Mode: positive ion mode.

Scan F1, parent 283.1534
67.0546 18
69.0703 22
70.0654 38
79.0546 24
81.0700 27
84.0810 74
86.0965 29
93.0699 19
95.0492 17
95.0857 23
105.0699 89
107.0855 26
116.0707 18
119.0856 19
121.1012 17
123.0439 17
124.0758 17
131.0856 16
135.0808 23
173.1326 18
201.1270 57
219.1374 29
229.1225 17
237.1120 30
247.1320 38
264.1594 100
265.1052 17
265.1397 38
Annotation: Precursor loses 2 H2O to 247.1320, C2H6O to 237.1120, 3 H2O to 229.1225, CH2O2 + H2O to 219.1374. Small ions: 173.1326 C13H17+, 135.0808 C9H11O+, 131.0856 C10H11+, 119.0856 C9H11+, 116.0707 C5H10NO2+, 107.0855 C8H11+, 105.0699 C8H9+, 95.0857 C7H11+, 93.0699 C7H9+, 86.0965 C5H12N+, 84.0810 C5H10N+, 81.0700 C6H9+, 79.0546 C6H7+, 70.0654 C4H8N+, 69.0703 C5H9+, 67.0546 C5H7+. Possible markers: 86.0965 (leucine or isoleucine immonium), 84.0810 (lysine or pipecolate immonium), 70.0654 (proline immonium). Observed at 2.4 min.

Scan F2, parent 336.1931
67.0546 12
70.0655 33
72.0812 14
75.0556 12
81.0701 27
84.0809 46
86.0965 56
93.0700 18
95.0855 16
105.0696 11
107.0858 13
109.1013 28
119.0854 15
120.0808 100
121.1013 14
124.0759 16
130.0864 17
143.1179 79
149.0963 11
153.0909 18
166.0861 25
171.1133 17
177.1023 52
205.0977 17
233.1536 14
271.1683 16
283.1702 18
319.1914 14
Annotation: C17H26N3O4+; most likely C17H25N3O4 as [M+H]+. No structure assigned. A better scan would help confirm this. Confidence 0.76. Observed at 2.5 min.
Candidates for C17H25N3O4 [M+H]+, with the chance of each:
Gly-Leu-Phe, CC(C)CC(NC(=O)CN)C(=O)NC(Cc1ccccc1)C(=O)O, p=0.21
Gly-Phe-Leu, CC(C)CC(NC(=O)C(Cc1ccccc1)NC(=O)CN)C(=O)O, p=0.04
Gly-Phe-Ile, CCC(C)C(NC(=O)C(Cc1ccccc1)NC(=O)CN)C(=O)O, p=0.03
Gly-Ile-Phe, CCC(C)C(NC(=O)CN)C(=O)NC(Cc1ccccc1)C(=O)O, p=0.03
something else, p=0.69
Peaks:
67.0546: C5H7+
70.0655: C4H8N+
72.0812: C4H10N+
75.0556: C2H7N2O+
81.0701: C6H9+
84.0809: C5H10N+
86.0965: C5H12N+
93.0700: C7H9+
95.0855: C7H11+
105.0696: C8H9+
107.0858: C8H11+
109.1013: C8H13+
119.0854: C9H11+
120.0808: C8H10N+
124.0759: C7H10NO+
130.0864: C6H12NO2+
143.1179: C7H15N2O+
149.0963: C10H13O+
153.0909: C9H13O2+
166.0861: C9H12NO2+
171.1133: C8H15N2O2+
177.1023: C10H13N2O+
205.0977: C11H13N2O2+
233.1536: C15H21O2+
271.1683: C16H21N3O+•

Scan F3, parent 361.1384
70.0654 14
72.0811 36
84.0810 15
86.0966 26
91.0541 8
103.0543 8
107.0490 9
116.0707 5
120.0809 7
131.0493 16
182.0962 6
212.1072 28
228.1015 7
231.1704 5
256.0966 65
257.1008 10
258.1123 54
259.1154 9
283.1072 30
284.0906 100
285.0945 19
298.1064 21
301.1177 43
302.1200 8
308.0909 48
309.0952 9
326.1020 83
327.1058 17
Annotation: Best ion formula, uncertain: C18H21N2O6+. Another ion of the same compound would help confirm this. Confidence 0.83. Observed at 2.4 min.
Peaks:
70.0654: C4H8N+
72.0811: C4H10N+
84.0810: C5H10N+
86.0966: C5H12N+
91.0541: C7H7+
103.0543: C8H7+
107.0490: C7H7O+
116.0707: C5H10NO2+
120.0809: C8H10N+
131.0493: C9H7O+
182.0962: C13H12N+
212.1072: C14H14NO+
228.1015: C14H14NO2+
256.0966: C15H14NO3+
258.1123: C15H16NO3+
283.1072: C16H15N2O3+ loss of C2H6O3
284.0906: C16H14NO4+ loss of C2H7NO2
298.1064: C17H16NO4+ loss of CH5NO2
301.1177: C16H17N2O4+ loss of C2H4O2
308.0909: C18H14NO4+ loss of 2 H2O + NH3
326.1020: C18H16NO5+ loss of H2O + NH3

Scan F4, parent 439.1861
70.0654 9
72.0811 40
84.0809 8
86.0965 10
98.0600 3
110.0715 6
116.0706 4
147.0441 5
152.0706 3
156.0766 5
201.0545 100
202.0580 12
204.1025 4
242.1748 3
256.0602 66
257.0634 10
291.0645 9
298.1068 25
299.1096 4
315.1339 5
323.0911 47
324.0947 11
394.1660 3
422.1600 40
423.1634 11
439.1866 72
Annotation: C24H27N2O6+; most likely C24H26N2O6 as [M+H]+. No structure assigned. Confidence 0.86. Observed at 2.5 min.
Peaks:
70.0654: C4H8N+
72.0811: C4H10N+
84.0809: C5H10N+
86.0965: C5H12N+
116.0706: C5H10NO2+
147.0441: C9H7O2+
201.0545: C12H9O3+
256.0602: C14H10NO4+
291.0645: C18H11O4+
298.1068: C17H16NO4+
315.1339: C17H19N2O4+
323.0911: C19H15O5+
422.1600: C24H24NO6+ loss of NH3
439.1866: C24H27N2O6+ (precursor)

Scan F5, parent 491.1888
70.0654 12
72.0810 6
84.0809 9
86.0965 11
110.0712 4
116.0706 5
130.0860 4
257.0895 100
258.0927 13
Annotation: Best ion formula, uncertain: C24H28N4NaO6+. Confidence 0.66. Observed at 2.4 min.
Peaks:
70.0654: C4H8N+
72.0810: C4H10N+
84.0809: C5H10N+
86.0965: C5H12N+
116.0706: C5H10NO2+

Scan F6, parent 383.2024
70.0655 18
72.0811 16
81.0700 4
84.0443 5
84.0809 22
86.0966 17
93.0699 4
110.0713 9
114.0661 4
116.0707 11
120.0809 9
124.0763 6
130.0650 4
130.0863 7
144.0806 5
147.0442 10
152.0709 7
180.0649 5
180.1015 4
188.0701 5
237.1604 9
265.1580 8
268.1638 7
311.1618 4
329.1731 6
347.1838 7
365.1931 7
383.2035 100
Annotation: Precursor loses H2O to 365.1931. Small ions: 152.0709 C8H10NO2+, 144.0806 C10H10N+, 130.0650 C9H8N+, 124.0763 C7H10NO+, 120.0809 C8H10N+, 116.0707 C5H10NO2+, 114.0661 C4H8N3O+, 93.0699 C7H9+, 86.0966 C5H12N+, 84.0809 C5H10N+, 84.0443 C4H6NO+, 81.0700 C6H9+, 72.0811 C4H10N+, 70.0655 C4H8N+. Possible markers: 130.0650 (indole methylene), 120.0809 (phenylalanine immonium), 86.0966 (leucine or isoleucine immonium). Candidate ion formulas, none certain: C16H27N6O5+ (95% of fragment height). Observed at 2.4 min.

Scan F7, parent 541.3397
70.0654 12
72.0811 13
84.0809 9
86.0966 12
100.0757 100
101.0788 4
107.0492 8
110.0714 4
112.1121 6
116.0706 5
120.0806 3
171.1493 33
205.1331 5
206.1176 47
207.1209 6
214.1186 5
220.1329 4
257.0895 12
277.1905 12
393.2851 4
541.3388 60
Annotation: C30H45N4O5+; most likely C30H44N4O5 as [M+H]+. No structure assigned. Confidence 0.82. Observed at 2.4 min.
Candidates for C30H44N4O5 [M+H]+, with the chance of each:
CC(=O)NCCCNCCCCN(CCCNC(=O)CCc1ccc(O)cc1)C(=O)CCc1ccc(O)cc1 (in silico), p=0.20
something else, p=0.80
Peaks:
70.0654: C4H8N+
72.0811: C4H10N+
84.0809: C5H10N+
86.0966: C5H12N+
100.0757: C5H10NO+
107.0492: C7H7O+
110.0714: C5H8N3+
112.1121: C7H14N+
116.0706: C5H10NO2+
171.1493: C9H19N2O+
205.1331: C12H17N2O+
206.1176: C12H16NO2+
214.1186: C9H16N3O3+
257.0895: C9H13N4O5+
277.1905: C16H25N2O2+
393.2851: C21H37N4O3+
541.3388: C30H45N4O5+ (precursor)

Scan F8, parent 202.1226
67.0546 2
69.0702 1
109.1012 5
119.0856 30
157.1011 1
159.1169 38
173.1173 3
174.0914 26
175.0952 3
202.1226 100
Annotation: Best ion formula, uncertain: C13H16NO+. Confidence 0.88. Observed at 2.5 min.
Peaks:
67.0546: C5H7+
109.1012: C8H13+ loss of C5H3NO
119.0856: C9H11+ loss of C4H5NO
159.1169: C12H15+ loss of HNCO
174.0914: C11H12NO+ loss of C2H4
202.1226: C13H16NO+ (precursor)

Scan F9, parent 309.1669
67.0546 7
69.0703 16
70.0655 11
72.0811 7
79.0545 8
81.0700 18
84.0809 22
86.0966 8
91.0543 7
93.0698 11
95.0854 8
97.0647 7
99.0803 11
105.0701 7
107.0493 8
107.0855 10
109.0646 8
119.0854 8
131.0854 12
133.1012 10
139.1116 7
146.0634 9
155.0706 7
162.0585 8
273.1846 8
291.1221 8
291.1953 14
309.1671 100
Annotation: Small ions: 155.0706 C8H11O3+, 131.0854 C10H11+, 119.0854 C9H11+, 107.0855 C8H11+, 105.0701 C8H9+, 95.0854 C7H11+, 93.0698 C7H9+, 91.0543 C7H7+, 86.0966 C5H12N+, 84.0809 C5H10N+, 81.0700 C6H9+, 79.0545 C6H7+, 72.0811 C4H10N+, 70.0655 C4H8N+, 69.0703 C5H9+, 67.0546 C5H7+. Possible markers: 91.0543 (benzyl or tropylium), 86.0966 (leucine or isoleucine immonium), 84.0809 (lysine or pipecolate immonium). Candidate ion formulas, none certain: C13H29N2O2S2+ (85% of fragment height). Observed at 2.5 min.

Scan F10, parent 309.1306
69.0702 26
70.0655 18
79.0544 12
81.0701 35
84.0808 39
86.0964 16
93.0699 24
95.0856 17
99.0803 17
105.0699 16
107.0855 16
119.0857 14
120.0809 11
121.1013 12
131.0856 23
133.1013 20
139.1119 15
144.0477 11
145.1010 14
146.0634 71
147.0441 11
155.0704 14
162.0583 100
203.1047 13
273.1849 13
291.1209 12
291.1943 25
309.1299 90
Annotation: Precursor loses H2O to 291.1209. Candidate ion formulas, none certain: C12H25N2O3S2+ (91% of fragment height). Top candidate: [M+H]+ of C12H24N2O3S2. If C12H25N2O3S2+: peaks explained: 291.1209 C12H23N2O2S2+, 162.0583 C6H12NO2S+, 155.0704 C8H11O3+, 147.0441 C9H7O2+, 146.0634 C6H12NOS+, 145.1010 C11H13+, 144.0477 C6H10NOS+, 139.1119 C9H15O+, 131.0856 C10H11+, 120.0809 C8H10N+, 119.0857 C9H11+, 107.0855 C8H11+, 105.0699 C8H9+, 99.0803 C6H11O+, 95.0856 C7H11+, 93.0699 C7H9+, 86.0964 C5H12N+, 84.0808 C5H10N+, 81.0701 C6H9+, 79.0544 C6H7+, 70.0655 C4H8N+, 69.0702 C5H9+. Observed at 2.4 min.

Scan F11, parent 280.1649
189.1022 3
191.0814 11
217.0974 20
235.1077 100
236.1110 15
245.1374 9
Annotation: Best ion formula, uncertain: C14H22N3O3+. Confidence 0.66. Observed at 2.4 min.
Peaks:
191.0814: C10H11N2O2+ loss of C4H11NO
217.0974: C12H13N2O2+ loss of C2H9NO
235.1077: C12H15N2O3+ loss of C2H7N

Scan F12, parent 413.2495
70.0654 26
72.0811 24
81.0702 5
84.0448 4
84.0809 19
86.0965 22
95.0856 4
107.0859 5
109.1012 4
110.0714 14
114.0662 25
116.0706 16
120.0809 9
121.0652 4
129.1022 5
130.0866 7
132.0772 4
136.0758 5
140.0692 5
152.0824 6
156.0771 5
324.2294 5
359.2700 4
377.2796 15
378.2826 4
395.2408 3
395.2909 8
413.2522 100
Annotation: Precursor loses H2O to 395.2408. Small ions: 130.0866 C6H12NO2+, 121.0652 C8H9O+, 120.0809 C8H10N+, 116.0706 C5H10NO2+, 109.1012 C8H13+, 107.0859 C8H11+, 95.0856 C7H11+, 86.0965 C5H12N+, 84.0809 C5H10N+, 84.0448 C4H6NO+, 81.0702 C6H9+, 72.0811 C4H10N+, 70.0654 C4H8N+. Possible markers: 120.0809 (phenylalanine immonium), 86.0965 (leucine or isoleucine immonium), 84.0809 (lysine or pipecolate immonium). Observed at 2.4 min.

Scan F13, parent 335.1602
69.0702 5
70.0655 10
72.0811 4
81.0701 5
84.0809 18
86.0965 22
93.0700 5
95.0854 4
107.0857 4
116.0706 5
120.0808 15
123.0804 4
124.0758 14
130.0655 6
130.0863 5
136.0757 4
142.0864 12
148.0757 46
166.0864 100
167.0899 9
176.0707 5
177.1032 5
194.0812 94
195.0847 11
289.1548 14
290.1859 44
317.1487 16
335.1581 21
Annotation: C17H23N2O5+; most likely C17H22N2O5 as [M+H]+. No structure assigned. Confidence 0.74. Observed at 2.4 min.
Peaks:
69.0702: C5H9+
70.0655: C4H8N+
81.0701: C6H9+
84.0809: C5H10N+
86.0965: C5H12N+
93.0700: C7H9+
116.0706: C5H10NO2+
120.0808: C8H10N+
124.0758: C7H10NO+
130.0655: C9H8N+
130.0863: C6H12NO2+
136.0757: C8H10NO+
142.0864: C7H12NO2+
148.0757: C9H10NO+
166.0864: C9H12NO2+
176.0707: C10H10NO2+
177.1032: C10H13N2O+
194.0812: C10H12NO3+
289.1548: C16H21N2O3+ loss of CH2O2
317.1487: C17H21N2O4+ loss of H2O
335.1581: C17H23N2O5+ (precursor)

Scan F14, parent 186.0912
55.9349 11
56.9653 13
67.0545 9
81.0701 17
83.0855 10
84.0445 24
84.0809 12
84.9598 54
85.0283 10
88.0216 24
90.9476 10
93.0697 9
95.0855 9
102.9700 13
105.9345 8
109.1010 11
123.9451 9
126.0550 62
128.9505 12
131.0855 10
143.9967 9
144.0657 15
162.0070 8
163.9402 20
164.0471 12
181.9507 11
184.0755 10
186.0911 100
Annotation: Best ion formula, uncertain: C12H12NO+. This spectrum alone may not be enough to confirm it. Much of the strong signal is not assigned to this ion. Observed at 2.4 min.

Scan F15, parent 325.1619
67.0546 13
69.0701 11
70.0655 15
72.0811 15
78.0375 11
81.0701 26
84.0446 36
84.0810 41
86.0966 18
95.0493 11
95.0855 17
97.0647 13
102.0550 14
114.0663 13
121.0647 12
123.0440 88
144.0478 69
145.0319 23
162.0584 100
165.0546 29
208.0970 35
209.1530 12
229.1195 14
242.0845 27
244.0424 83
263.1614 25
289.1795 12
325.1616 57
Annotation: Small ions: 102.0550 C4H8NO2+, 95.0855 C7H11+, 86.0966 C5H12N+, 84.0810 C5H10N+, 84.0446 C4H6NO+, 81.0701 C6H9+, 72.0811 C4H10N+, 70.0655 C4H8N+, 69.0701 C5H9+, 67.0546 C5H7+. Possible markers: 86.0966 (leucine or isoleucine immonium), 84.0810 (lysine or pipecolate immonium), 84.0446 (glutamate or glutamine fragment). Observed at 2.5 min.

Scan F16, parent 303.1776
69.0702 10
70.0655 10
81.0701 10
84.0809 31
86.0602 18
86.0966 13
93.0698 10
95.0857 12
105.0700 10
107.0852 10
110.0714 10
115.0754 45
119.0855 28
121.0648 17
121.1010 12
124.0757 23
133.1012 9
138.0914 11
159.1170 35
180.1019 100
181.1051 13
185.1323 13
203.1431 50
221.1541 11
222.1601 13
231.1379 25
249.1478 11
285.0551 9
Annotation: Small ions: 159.1170 C12H15+, 119.0855 C9H11+, 107.0852 C8H11+, 105.0700 C8H9+, 95.0857 C7H11+, 93.0698 C7H9+, 86.0966 C5H12N+, 86.0602 C4H8NO+, 84.0809 C5H10N+, 81.0701 C6H9+, 70.0655 C4H8N+, 69.0702 C5H9+. Possible markers: 84.0809 (lysine or pipecolate immonium). Observed at 2.5 min.

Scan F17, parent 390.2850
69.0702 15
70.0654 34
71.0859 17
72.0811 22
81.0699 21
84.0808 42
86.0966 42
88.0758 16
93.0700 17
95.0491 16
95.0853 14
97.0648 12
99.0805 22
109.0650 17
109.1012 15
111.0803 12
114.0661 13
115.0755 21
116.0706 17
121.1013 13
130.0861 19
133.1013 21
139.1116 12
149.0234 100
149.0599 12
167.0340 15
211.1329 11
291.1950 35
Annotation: Best ion formula, uncertain: C20H40NO6+. A better scan would help confirm this. Confidence 0.76. Observed at 2.5 min.
Peaks:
69.0702: C5H9+
71.0859: C5H11+
81.0699: C6H9+
93.0700: C7H9+
95.0491: C6H7O+
95.0853: C7H11+
97.0648: C6H9O+
99.0805: C6H11O+
109.0650: C7H9O+
109.1012: C8H13+
111.0803: C7H11O+
115.0755: C6H11O2+
139.1116: C9H15O+
149.0234: C8H5O3+
149.0599: C9H9O2+
167.0340: C8H7O4+
211.1329: C12H19O3+
291.1950: C18H27O3+ loss of C2H13NO3

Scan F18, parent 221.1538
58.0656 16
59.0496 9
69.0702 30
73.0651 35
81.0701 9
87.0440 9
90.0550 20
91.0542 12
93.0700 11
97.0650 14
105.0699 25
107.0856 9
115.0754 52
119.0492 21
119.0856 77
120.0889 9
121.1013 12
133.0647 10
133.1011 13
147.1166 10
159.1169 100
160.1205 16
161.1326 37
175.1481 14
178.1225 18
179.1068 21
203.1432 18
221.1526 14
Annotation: C14H21O2+; most likely C14H20O2 as [M+H]+. No structure assigned. Confidence 0.88. Observed at 2.5 min.
Peaks:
59.0496: C3H7O+
69.0702: C5H9+
73.0651: C4H9O+
81.0701: C6H9+
87.0440: C4H7O2+
91.0542: C7H7+
93.0700: C7H9+
97.0650: C6H9O+
105.0699: C8H9+
107.0856: C8H11+
115.0754: C6H11O2+
119.0492: C8H7O+
119.0856: C9H11+
133.0647: C9H9O+ loss of C5H12O
147.1166: C11H15+ loss of C3H6O2
159.1169: C12H15+ loss of C2H6O2
161.1326: C12H17+ loss of C2H4O2
175.1481: C13H19+ loss of CH2O2
179.1068: C11H15O2+ loss of C3H6
203.1432: C14H19O+ loss of H2O
221.1526: C14H21O2+ (precursor)

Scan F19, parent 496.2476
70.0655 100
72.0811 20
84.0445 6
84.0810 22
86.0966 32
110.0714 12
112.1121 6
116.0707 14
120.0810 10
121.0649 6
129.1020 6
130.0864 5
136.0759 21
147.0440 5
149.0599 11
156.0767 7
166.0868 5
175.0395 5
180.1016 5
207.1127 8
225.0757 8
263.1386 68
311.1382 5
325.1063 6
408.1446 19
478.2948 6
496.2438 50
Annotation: Small ions: 136.0759 C8H10NO+, 120.0810 C8H10N+, 116.0707 C5H10NO2+, 112.1121 C7H14N+, 86.0966 C5H12N+, 84.0810 C5H10N+, 84.0445 C4H6NO+, 72.0811 C4H10N+, 70.0655 C4H8N+. Possible markers: 136.0759 (tyrosine immonium), 86.0966 (leucine or isoleucine immonium), 84.0810 (lysine or pipecolate immonium). Candidate ion formulas, none certain: C20H38N3O11+ (88% of fragment height). Observed at 2.5 min.

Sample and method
Organism or sample type: Mus musculus
MS platform: Q Exactive
Study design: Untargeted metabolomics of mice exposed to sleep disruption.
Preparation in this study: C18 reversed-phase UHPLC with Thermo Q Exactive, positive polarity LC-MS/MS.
Treatment: sleep disruption (group not specified)
Method: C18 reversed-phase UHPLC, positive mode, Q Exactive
Strain: C57BL/6N
Dataset: ONR MouseStudy
Tags: Sleep disruption
